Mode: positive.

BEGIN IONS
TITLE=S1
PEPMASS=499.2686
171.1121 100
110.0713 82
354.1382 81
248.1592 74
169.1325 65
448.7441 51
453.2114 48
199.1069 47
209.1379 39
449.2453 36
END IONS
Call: Formula: undetermined. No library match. Observed at 0.6 min.

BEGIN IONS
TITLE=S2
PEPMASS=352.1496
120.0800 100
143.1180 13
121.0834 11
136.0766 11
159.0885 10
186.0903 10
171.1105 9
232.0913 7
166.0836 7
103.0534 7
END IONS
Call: Fragments with one fitting formula: 143.1180 C7H15N2O+, 103.0534 C8H7+. Formula: undetermined. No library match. Observed at 1.2 min.

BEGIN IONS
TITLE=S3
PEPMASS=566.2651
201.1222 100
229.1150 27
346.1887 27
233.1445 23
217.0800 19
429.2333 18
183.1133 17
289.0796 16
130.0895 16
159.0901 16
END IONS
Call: Formula: undetermined. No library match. Observed at 1.4 min.

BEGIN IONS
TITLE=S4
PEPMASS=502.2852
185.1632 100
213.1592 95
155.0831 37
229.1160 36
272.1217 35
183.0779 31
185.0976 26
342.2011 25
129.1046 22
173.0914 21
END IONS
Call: Fragments with one fitting formula: 173.0914 C7H13N2O3+. Formula: undetermined. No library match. Observed at 1.5 min.

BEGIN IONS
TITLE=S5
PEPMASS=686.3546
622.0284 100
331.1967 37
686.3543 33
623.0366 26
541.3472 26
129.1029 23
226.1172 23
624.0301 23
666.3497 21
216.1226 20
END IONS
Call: Mass differences fit HF to 666.3497. Formula: undetermined. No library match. Observed at 1.5 min.

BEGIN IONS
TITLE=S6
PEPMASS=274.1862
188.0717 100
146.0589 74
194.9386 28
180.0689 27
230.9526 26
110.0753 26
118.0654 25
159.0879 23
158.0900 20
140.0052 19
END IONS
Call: Formula: undetermined. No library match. Observed at 1.7 min.

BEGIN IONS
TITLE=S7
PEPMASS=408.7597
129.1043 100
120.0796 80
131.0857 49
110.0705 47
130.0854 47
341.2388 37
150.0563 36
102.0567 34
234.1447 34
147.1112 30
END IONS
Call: Fragments with one fitting formula: 131.0857 C10H11+, 110.0705 C5H8N3+. Often a marker: 110.0705 (histidine immonium); isomers are possible. Formula: undetermined. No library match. Observed at 1.9 min.

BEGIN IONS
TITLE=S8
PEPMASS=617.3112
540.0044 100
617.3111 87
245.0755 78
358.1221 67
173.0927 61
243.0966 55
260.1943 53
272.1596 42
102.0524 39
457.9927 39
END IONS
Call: Formula: undetermined. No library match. Observed at 2.0 min.

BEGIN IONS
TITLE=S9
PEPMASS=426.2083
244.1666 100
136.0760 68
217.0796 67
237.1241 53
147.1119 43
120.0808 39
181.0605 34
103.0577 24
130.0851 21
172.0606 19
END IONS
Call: Fragments with one fitting formula: 147.1119 C6H15N2O2+, 136.0760 C8H10NO+. Often a marker: 136.0760 (tyrosine immonium); isomers are possible. Formula: undetermined. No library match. Observed at 2.1 min.

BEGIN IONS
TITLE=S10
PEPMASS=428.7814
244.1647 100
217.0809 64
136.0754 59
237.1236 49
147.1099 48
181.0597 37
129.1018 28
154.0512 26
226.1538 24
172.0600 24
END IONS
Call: Formula: undetermined. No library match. Observed at 2.3 min.

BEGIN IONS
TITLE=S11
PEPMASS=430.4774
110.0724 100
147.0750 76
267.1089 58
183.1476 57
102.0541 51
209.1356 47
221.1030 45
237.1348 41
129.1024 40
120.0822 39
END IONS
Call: Fragments with one fitting formula: 102.0541 C4H8NO2+. Formula: undetermined. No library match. Observed at 2.5 min.

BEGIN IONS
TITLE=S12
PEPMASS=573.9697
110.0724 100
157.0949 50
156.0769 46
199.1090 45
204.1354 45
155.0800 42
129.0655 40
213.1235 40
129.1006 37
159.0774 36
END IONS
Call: Fragments with one fitting formula: 129.0655 C5H9N2O2+. Formula: undetermined. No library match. Observed at 2.5 min.

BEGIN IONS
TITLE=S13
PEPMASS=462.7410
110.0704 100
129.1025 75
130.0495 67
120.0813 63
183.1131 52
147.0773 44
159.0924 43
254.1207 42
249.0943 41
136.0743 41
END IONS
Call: Fragments with one fitting formula: 130.0495 C5H8NO3+, 110.0704 C5H8N3+. Often a marker: 110.0704 (histidine immonium); isomers are possible. Formula: undetermined. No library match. Observed at 2.5 min.

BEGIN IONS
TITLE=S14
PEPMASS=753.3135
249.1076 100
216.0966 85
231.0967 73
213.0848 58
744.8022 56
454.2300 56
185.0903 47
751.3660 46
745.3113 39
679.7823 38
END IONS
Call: Formula: undetermined. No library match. Observed at 2.7 min.

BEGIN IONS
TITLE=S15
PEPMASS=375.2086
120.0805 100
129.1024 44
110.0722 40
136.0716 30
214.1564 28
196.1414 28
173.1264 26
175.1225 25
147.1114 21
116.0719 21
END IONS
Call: Formula: undetermined. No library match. Observed at 2.7 min.

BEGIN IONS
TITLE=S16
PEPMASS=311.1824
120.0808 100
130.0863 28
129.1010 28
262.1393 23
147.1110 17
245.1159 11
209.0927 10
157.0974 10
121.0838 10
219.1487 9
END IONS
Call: Fragments with one fitting formula: 130.0863 C6H12NO2+. Formula: undetermined. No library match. Observed at 2.9 min.

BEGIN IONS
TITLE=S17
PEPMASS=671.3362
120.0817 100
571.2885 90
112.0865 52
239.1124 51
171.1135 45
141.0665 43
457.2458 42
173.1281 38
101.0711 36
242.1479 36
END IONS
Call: Fragments with one fitting formula: 112.0865 C5H10N3+, 101.0711 C4H9N2O+. Formula: undetermined. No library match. Observed at 2.9 min.

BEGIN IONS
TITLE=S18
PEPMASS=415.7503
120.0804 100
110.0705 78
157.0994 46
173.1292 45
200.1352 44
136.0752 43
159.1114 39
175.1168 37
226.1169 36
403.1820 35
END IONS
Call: Fragments with one fitting formula: 110.0705 C5H8N3+. Often a marker: 110.0705 (histidine immonium); isomers are possible. Formula: undetermined. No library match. Observed at 3.0 min.

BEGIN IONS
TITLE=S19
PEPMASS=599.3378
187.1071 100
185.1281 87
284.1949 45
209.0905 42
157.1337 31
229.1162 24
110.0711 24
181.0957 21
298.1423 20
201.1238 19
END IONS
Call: Fragments with one fitting formula: 157.1337 C8H17N2O+. Formula: undetermined. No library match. Observed at 3.1 min.

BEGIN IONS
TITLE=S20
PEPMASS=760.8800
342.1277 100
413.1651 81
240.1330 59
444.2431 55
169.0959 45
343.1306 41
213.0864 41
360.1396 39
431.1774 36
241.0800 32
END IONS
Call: Formula: undetermined. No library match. Observed at 3.1 min.

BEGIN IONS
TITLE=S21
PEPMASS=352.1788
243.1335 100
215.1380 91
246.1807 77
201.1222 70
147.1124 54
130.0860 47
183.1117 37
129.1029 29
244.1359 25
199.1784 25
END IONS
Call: Fragments with one fitting formula: 147.1124 C6H15N2O2+. Formula: undetermined. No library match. Observed at 3.3 min.

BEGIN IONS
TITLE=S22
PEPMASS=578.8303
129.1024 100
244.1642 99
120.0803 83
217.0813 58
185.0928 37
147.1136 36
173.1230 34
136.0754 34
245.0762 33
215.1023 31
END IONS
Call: Formula: undetermined. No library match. Observed at 3.4 min.

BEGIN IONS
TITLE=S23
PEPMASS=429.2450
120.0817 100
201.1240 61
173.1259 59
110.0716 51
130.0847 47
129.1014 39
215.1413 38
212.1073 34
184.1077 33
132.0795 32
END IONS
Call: Formula: undetermined. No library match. Observed at 3.6 min.

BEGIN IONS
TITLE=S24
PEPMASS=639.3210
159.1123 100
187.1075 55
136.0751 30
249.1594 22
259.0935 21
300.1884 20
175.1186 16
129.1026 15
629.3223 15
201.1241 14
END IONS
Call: Formula: undetermined. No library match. Observed at 3.6 min.

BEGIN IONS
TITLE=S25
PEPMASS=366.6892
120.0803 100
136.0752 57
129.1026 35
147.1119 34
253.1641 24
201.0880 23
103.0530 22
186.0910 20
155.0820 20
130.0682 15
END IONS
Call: Fragments with one fitting formula: 147.1119 C6H15N2O2+. Formula: undetermined. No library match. Observed at 3.7 min.

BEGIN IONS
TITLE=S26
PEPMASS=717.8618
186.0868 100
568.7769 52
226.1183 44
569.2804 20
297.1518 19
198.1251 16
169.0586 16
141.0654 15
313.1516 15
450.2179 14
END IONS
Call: Fragments with one fitting formula: 141.0654 C6H9N2O2+. Formula: undetermined. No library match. Observed at 3.7 min.

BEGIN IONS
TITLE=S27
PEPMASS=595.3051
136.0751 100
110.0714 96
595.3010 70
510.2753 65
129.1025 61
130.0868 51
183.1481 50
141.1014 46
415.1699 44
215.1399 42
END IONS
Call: Fragments with one fitting formula: 130.0868 C6H12NO2+. Formula: undetermined. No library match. Observed at 3.7 min.

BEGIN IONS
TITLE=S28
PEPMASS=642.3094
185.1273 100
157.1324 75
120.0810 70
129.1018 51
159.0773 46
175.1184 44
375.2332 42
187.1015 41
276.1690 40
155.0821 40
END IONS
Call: Formula: undetermined. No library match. Observed at 3.8 min.

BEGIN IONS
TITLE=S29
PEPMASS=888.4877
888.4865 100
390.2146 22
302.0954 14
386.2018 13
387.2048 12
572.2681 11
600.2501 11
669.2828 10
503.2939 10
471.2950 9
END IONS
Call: Formula: undetermined. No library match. Observed at 3.8 min.

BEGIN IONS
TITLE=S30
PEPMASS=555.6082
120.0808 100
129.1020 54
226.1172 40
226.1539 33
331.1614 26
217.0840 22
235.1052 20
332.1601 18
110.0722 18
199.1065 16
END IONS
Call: Formula: undetermined. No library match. Observed at 3.9 min.

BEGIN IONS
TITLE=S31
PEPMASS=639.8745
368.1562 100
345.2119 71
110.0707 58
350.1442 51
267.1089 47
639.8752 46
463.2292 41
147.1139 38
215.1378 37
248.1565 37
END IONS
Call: Fragments with one fitting formula: 110.0707 C5H8N3+. Often a marker: 110.0707 (histidine immonium); isomers are possible. Formula: undetermined. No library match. Observed at 4.1 min.

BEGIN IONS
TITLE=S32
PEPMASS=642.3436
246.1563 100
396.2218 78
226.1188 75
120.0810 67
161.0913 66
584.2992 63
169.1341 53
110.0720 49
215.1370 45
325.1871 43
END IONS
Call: Fragments with one fitting formula: 169.1341 C9H17N2O+, 161.0913 C6H13N2O3+. Formula: undetermined. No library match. Observed at 4.1 min.

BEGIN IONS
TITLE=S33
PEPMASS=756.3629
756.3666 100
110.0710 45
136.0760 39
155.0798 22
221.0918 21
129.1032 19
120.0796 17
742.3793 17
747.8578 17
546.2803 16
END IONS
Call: Fragments with one fitting formula: 136.0760 C8H10NO+. Often a marker: 136.0760 (tyrosine immonium); isomers are possible. Formula: undetermined. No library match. Observed at 4.1 min.

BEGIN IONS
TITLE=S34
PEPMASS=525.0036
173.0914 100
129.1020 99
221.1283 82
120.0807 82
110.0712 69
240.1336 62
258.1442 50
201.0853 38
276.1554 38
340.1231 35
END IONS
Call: Fragments with one fitting formula: 173.0914 C7H13N2O3+. Formula: undetermined. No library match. Observed at 4.1 min.

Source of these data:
Organism: Mus musculus
Mass spectrometer: maXis
Preparation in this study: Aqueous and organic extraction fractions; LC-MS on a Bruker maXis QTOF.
Extract: aqueous
Study: Mouse dataset
Keywords: Mouse
